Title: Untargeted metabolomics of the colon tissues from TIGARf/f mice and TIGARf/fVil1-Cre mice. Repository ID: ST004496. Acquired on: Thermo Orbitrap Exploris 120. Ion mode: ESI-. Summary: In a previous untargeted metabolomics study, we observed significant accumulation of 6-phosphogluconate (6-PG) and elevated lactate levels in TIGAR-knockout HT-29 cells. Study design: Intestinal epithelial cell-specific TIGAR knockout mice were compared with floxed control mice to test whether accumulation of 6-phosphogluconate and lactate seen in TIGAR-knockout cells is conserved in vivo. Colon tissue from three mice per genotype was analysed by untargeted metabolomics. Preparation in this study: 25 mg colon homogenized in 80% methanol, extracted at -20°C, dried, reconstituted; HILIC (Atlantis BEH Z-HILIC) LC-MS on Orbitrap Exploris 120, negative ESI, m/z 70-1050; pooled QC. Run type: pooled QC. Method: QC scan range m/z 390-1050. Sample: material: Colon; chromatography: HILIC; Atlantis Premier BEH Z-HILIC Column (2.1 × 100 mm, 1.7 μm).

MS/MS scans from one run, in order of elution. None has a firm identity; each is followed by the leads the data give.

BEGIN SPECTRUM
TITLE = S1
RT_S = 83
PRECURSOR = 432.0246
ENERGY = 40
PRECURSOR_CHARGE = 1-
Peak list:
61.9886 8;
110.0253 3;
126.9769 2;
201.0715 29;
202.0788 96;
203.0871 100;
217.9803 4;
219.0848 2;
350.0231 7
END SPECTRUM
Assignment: Tentative formulas, best first: C19H15ClN3O3S2- (90% of fragment height).

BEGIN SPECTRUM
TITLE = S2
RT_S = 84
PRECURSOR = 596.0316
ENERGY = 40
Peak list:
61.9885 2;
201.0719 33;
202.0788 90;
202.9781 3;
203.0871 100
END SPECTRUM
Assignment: Tentative formulas, best first: C18H20N3O16P2- (100% of fragment height).

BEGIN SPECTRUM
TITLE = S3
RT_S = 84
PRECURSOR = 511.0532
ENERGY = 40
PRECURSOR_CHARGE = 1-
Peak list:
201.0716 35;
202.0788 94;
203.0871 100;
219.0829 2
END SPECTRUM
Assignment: Tentative formulas, best first: C16H21N2O13P2- (91% of fragment height).

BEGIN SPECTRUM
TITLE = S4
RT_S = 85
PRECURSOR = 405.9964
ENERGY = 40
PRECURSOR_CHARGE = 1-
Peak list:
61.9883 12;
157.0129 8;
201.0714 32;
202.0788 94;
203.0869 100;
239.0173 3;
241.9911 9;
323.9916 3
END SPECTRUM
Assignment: Tentative formulas, best first: C17H14BrClN3O2- (69% of fragment height).

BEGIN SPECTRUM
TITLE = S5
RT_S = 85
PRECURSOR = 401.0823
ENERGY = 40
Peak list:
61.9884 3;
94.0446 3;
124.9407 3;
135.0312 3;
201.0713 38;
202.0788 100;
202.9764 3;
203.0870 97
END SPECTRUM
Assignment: No confident match or formula.

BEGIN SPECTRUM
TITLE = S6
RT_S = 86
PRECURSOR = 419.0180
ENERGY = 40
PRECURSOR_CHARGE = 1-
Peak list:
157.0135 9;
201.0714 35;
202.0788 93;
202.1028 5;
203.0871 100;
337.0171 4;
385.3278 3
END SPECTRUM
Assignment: Tentative formulas, best first: C17H16BrN4O2S- (81% of fragment height).

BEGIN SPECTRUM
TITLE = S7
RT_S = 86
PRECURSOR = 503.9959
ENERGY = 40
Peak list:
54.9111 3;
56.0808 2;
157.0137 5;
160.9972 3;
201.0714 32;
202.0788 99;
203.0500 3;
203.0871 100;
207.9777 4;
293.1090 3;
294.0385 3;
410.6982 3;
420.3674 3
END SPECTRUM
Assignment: Reads as copper adduct ion (CuC15H20NO12Cl-).

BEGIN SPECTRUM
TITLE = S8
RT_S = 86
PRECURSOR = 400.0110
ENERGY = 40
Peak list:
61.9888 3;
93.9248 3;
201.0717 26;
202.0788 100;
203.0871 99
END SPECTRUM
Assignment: Tentative formulas, best first: C20H16BrClNO- (88% of fragment height). The spectrum may be mixed.

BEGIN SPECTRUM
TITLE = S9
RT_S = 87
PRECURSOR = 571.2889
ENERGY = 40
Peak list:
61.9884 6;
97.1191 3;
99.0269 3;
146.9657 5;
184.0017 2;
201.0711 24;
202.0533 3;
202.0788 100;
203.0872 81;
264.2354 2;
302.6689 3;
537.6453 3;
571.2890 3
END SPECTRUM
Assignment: A weak lead: LPI 16:0, C25H49O12P, [M-H]-.

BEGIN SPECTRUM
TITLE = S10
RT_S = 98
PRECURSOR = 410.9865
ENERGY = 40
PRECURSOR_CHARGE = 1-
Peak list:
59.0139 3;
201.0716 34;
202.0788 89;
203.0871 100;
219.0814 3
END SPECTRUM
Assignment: Tentative formulas, best first: C20H12BrO5- (76% of fragment height).

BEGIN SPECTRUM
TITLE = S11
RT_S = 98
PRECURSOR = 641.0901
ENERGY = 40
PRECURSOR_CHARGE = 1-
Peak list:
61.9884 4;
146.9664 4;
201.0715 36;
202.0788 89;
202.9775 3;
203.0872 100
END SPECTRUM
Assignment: Tentative formulas, best first: C29H25N2O11S2- (91% of fragment height).

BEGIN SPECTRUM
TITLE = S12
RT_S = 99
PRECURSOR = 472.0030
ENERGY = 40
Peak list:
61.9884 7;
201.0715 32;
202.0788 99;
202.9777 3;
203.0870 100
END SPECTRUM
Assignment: Reads as copper adduct ion (CuC14H16N3O10Na-).

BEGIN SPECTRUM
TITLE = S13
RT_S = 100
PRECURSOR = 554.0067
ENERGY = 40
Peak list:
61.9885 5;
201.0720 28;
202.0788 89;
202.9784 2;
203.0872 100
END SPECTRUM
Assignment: Tentative formulas, best first: C12H18N3O18P2- (96% of fragment height).

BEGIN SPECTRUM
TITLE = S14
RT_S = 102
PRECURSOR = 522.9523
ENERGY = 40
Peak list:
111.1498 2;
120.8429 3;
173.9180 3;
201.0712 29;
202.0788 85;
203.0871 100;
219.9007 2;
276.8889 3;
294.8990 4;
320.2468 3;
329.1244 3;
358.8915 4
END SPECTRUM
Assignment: Tentative formulas, best first: C16H12ClN2O12S2- (76% of fragment height).

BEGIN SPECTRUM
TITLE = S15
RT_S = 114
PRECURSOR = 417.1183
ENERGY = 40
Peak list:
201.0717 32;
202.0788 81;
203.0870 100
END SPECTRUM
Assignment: Tentative formulas, best first: C21H21O9- (83% of fragment height). If right, neutral C21H22O9, [M-H]-.

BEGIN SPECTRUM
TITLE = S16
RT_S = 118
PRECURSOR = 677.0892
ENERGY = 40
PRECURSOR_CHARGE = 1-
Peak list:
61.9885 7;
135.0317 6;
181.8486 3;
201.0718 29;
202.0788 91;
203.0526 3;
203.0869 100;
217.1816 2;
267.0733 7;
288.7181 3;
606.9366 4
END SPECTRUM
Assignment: By mass alone: 135.0317 C5H3N4O-. Tentative formulas, best first: C23H27N4O16P2- (88% of fragment height).

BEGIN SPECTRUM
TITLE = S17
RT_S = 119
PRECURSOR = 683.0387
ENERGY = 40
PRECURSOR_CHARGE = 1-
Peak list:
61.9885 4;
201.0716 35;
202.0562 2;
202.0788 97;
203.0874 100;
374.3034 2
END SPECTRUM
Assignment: Tentative formulas, best first: C18H25N2O22P2- (91% of fragment height).

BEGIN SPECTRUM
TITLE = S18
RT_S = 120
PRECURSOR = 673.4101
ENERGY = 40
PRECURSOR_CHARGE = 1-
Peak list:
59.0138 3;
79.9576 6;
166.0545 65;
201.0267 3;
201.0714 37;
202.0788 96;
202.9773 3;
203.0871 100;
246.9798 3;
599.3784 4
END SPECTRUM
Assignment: Tentative formulas, best first: C34H61N2O9S- (92% of fragment height).

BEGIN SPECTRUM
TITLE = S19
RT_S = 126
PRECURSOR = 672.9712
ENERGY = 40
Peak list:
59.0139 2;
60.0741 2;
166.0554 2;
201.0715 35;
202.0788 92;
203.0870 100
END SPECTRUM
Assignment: Tentative formulas, best first: C23H14O22P- (81% of fragment height). If right, neutral C23H15O22P, [M-H]-. The spectrum may be mixed.

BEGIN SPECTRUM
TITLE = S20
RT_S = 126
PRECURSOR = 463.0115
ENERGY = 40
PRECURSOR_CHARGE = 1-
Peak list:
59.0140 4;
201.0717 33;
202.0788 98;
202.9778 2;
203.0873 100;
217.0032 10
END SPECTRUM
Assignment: Tentative formulas, best first: C17H12N4O8PS- (93% of fragment height).

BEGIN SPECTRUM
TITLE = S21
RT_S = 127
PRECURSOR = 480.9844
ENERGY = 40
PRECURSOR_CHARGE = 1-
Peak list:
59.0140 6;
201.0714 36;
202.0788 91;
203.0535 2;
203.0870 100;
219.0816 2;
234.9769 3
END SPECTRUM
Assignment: Reads as copper adduct ion (CuC16H17NO10Cl-).

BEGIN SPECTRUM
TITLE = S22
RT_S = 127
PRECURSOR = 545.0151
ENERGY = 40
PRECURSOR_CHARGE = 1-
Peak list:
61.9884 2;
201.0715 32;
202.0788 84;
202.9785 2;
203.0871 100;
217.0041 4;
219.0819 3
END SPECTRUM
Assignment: Tentative formulas, best first: C22H15N2O11P2- (90% of fragment height).
